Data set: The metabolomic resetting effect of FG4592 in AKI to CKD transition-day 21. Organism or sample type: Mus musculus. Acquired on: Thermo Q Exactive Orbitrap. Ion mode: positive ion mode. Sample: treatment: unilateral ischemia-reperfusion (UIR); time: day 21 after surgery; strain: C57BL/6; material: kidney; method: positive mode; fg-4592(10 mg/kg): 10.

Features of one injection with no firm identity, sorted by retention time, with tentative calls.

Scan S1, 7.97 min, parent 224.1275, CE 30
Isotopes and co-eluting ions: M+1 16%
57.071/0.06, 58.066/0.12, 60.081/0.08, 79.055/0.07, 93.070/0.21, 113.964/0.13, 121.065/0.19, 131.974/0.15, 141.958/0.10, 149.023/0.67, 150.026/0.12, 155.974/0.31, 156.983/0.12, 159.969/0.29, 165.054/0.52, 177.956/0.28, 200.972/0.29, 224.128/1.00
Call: Best ion formula, uncertain: C12H18NO3+. Much of the strong signal is not assigned to this ion.

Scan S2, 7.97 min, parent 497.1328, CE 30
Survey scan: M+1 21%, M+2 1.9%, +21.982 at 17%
76.022/1.00 [C2H6NS+], 86.097/0.04, 130.050/0.68 [C5H8NO3+], 148.039/0.47 [C8H6NO2+], 162.022/0.14 [C5H8NO3S+], 170.027/0.06 [C7H8NO2S+], 172.060/0.56 [C7H10NO4+], 179.048/0.25 [C5H11N2O3S+], 189.032/0.30, 229.063/0.22, 233.058/0.04, 245.058/0.05, 247.074/0.52, 248.077/0.04, 257.058/0.07, 275.069/0.44 [C10H15N2O5S+]
Call: C20H25N4O9S+; most likely C20H24N4O9S as [M+H]+. No structure assigned. Class: Carboxylic acids and derivatives.
Ranked candidates for C20H24N4O9S [M+H]+: 0.10 CC(=O)NC(CCC(=O)NC(CSC(=O)c1ccccc1NC=O)C(=O)NCC(=O)O)C(=O)O (in silico); 0.90 not listed

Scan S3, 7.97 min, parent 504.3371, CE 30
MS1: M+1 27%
70.066/0.03, 87.044/0.10 [C4H7O2+], 89.060/1.00 [C4H9O2+], 107.070/0.03, 133.086/0.65 [C6H13O3+], 177.112/0.09 [C8H17O4+], 425.827/0.03
Call: Tentatively CCOCCOCCOCCOCCOCCOCCOCCOCCOCCOCCO (C22H46O11, [M+NH4]+). Class: Organooxygen compounds.
Ranked candidates for C22H46O11 [M+NH4]+: 0.62 CCOCCOCCOCCOCCOCCOCCOCCOCCOCCOCCO; 0.03 OCCOCCOCCOCCOCCCCOCCOCCOCCOCCOCCO; 0.35 not listed

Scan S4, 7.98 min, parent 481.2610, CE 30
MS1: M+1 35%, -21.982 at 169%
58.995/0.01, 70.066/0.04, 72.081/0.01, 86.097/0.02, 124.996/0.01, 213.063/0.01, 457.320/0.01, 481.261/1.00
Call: Small ions: 86.097 C5H12N+, 72.081 C4H10N+, 70.066 C4H8N+. Commonly read as 86.097 (leucine or isoleucine immonium), 70.066 (proline immonium), though other structures fit.

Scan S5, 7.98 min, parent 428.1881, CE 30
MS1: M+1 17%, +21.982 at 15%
62.018/0.03, 70.066/0.04 [C4H8N+], 80.057/0.03, 86.097/0.05 [C5H12N+], 104.107/0.07 [C5H14NO+], 133.068/0.03, 136.062/0.21, 142.816/0.03, 184.073/0.15, 203.052/0.17 [C6H12NaO6+], 239.159/0.04, 248.125/1.00, 249.128/0.05, 250.141/0.08 [C12H21NNaO3+], 340.877/0.04, 344.080/0.04, 352.958/0.04, 428.191/0.06 [precursor]
Call: C18H31NNaO9+; most likely C18H31NO9 as [M+Na]+. No structure assigned.

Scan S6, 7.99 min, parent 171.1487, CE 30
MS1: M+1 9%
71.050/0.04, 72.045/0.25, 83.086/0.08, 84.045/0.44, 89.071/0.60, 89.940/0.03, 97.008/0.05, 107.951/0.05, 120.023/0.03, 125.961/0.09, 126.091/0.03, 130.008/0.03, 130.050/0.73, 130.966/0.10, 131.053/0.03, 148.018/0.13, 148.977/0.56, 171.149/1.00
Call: Best ion formula, uncertain: C9H19N2O+.

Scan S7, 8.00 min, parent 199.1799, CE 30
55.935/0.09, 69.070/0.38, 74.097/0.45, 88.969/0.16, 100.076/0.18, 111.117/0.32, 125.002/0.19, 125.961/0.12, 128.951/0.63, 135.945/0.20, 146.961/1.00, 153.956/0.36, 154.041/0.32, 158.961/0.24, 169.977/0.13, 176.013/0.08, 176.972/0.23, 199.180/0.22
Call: Best ion formula, uncertain: C11H23N2O+. This scan alone may not settle the call. Much of the strong signal is not assigned to this ion. The spectrum may be mixed.

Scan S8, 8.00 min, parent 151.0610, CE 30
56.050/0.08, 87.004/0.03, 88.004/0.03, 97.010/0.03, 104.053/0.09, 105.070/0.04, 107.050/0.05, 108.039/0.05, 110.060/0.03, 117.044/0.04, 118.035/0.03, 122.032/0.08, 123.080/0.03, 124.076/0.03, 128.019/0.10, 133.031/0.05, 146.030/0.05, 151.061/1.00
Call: Best ion formula, uncertain: C6H7N4O+. This spectrum alone may not be enough to confirm it. The spectrum may be mixed.

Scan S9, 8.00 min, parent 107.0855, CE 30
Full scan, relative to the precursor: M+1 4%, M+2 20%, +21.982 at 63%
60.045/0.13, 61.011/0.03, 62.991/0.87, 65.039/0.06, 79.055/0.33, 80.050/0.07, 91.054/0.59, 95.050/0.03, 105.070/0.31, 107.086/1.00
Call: Composition C8H11+; not identified further.

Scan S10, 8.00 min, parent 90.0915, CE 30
56.965/0.04, 70.066/0.06, 72.045/0.12, 72.081/1.00 [C4H10N+ loss of H2O], 90.092/0.66 [precursor]
Call: [M+H]+ of C4H11NO; a weak lead is Dimethylethanolamine, CN(C)CCO or something close to it. Class: Organonitrogen compounds. The spectrum may be mixed.
Ranked candidates for C4H11NO [M+H]+: 0.47 Dimethylethanolamine, CN(C)CCO; 0.53 not listed

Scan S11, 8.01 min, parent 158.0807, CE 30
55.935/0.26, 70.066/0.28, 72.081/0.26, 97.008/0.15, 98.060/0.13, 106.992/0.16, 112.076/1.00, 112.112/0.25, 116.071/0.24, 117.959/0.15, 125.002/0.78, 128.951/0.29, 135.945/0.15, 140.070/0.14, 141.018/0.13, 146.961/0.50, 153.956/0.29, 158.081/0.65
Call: [M+H]+ of C7H11NO3, probably N-acetylproline, CC(=O)N1CCCC1C(=O)O. The spectrum may be mixed.

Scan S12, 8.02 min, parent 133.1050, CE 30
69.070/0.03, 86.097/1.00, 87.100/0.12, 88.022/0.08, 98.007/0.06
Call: C6H14NO2+; most likely C6H13NO2 as [M+H]+. No structure assigned. What was isolated is the M+1 isotope of that ion. The spectrum may be mixed.

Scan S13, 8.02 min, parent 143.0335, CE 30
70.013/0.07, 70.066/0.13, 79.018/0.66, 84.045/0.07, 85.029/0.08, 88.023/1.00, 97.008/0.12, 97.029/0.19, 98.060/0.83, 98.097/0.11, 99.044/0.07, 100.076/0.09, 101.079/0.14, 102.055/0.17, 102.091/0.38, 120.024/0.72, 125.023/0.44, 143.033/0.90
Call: Precursor loses H2O to 125.023, CH2O2 + H2O to 79.018. Small ions: 125.023 C6H5O3+, 99.044 C5H7O2+, 97.029 C5H5O2+, 85.029 C4H5O2+, 79.018 C5H3O+. The spectrum may be mixed.

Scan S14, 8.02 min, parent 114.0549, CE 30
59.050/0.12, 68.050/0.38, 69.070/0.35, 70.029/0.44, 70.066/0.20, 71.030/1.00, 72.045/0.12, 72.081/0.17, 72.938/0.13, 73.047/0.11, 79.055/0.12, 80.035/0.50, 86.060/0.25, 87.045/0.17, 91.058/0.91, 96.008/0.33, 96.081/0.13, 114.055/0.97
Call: C5H8NO2+; most likely C5H7NO2 as [M+H]+. No structure assigned. The spectrum may be mixed.

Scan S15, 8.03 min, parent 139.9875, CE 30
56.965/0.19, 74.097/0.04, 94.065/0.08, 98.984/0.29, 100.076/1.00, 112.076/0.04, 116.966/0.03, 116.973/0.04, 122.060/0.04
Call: No annotation. The spectrum may be mixed.

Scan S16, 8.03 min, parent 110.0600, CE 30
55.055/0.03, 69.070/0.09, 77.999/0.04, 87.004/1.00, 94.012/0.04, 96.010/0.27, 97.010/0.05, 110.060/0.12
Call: Best ion formula, uncertain: C6H8NO+. May be an in-source fragment. Much of the strong signal is not assigned to this ion. The spectrum may be mixed.

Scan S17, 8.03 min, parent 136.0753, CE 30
55.019/0.24 [C3H3O+ loss of C5H7N], 55.055/0.14 [C4H7+ loss of C4H3NO], 71.030/0.18, 73.029/0.21, 73.065/0.19, 81.070/0.54 [C6H9+ loss of C2HNO], 91.054/1.00 [C7H7+ loss of CH3NO], 93.070/0.16 [C7H9+ loss of HNCO], 94.040/0.15, 95.086/0.50, 107.086/0.35, 109.065/0.18 [C7H9O+ loss of HCN], 109.076/0.14, 110.035/0.19, 118.065/0.33 [C8H8N+ loss of H2O], 119.016/0.12, 119.035/0.20, 119.049/0.12 [C8H7O+ loss of NH3]
Call: Composition C8H10NO+; not identified further. This scan alone may not settle the call. The spectrum may be mixed.

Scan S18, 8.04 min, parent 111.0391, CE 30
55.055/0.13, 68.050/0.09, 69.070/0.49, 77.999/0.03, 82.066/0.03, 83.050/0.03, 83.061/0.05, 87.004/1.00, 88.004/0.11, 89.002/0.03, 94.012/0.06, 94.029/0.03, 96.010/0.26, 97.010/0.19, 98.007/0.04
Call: No confident match or formula. The spectrum may be mixed.

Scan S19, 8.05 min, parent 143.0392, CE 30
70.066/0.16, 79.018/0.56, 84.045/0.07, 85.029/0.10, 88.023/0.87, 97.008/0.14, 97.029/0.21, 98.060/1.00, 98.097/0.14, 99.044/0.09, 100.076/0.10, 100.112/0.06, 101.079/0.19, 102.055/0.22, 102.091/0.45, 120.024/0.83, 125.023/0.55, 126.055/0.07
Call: Small ions: 98.060 C5H8NO+, 84.045 C4H6NO+, 70.066 C4H8N+. Commonly read as 70.066 (proline immonium), though other structures fit. The spectrum may be mixed.

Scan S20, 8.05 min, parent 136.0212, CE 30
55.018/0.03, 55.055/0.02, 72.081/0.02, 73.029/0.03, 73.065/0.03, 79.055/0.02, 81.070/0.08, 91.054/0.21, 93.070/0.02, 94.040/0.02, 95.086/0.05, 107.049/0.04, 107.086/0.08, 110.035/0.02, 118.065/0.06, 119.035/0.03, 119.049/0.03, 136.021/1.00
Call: Best ion formula, uncertain: C7H6NS+. This spectrum alone may not be enough to confirm it. The spectrum may be mixed.

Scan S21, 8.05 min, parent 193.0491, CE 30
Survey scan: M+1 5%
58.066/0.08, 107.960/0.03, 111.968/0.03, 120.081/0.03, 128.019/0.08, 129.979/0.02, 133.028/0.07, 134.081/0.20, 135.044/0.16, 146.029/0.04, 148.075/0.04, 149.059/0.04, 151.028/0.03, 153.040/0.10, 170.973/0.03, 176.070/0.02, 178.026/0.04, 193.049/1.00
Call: Precursor loses CO2 to 149.059, C2H4O2 to 133.028. Small ions: 58.066 C3H8N+.

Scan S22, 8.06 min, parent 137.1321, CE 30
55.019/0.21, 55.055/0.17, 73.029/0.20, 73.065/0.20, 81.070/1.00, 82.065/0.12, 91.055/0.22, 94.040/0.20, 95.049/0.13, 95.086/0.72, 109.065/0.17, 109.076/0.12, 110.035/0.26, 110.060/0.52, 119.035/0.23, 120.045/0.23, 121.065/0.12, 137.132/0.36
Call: Composition C10H17+; not identified further. The spectrum may be mixed.

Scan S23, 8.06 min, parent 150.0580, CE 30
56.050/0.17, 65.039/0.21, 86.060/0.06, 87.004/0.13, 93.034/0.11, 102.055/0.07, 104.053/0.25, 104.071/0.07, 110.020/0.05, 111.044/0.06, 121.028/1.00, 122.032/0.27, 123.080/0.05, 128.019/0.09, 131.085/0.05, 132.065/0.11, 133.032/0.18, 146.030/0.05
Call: Small ions: 104.071 C4H10NO2+, 102.055 C4H8NO2+, 86.060 C4H8NO+, 56.050 C3H6N+. The spectrum may be mixed.

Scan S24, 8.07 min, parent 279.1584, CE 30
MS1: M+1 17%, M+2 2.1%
57.071/0.26 [C4H9+], 149.023/1.00 [C8H5O3+], 150.026/0.04
Call: [M+H]+ of C16H22O4; a weak lead is Dibutyl phthalate, CCCCOC(=O)c1ccccc1C(=O)OCCCC or something close to it.
Ranked candidates for C16H22O4 [M+H]+: 0.55 Dibutyl phthalate, CCCCOC(=O)c1ccccc1C(=O)OCCCC; 0.11 Diisobutyl phthalate, CC(C)COC(=O)c1ccccc1C(=O)OCC(C)C; 0.34 not listed

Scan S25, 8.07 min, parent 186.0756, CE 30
55.935/0.22, 83.086/0.26 [C6H11+], 84.960/0.36, 88.022/1.00, 98.060/0.36 [C5H8NO+ loss of C3H4O3], 114.055/0.27 [C5H8NO2+ loss of C3H4O2], 123.945/0.28, 126.055/0.62 [C6H8NO2+ loss of C2H4O2], 126.091/0.22, 140.070/0.81 [C7H10NO2+ loss of CH2O2], 140.107/0.27, 144.065/0.67 [C6H10NO3+ loss of C2H2O], 146.961/0.23, 149.071/0.38, 163.940/0.25, 167.082/0.35, 181.951/0.37, 186.075/0.56 [precursor]
Call: Best ion formula, uncertain: C8H12NO4+. The spectrum may be mixed.
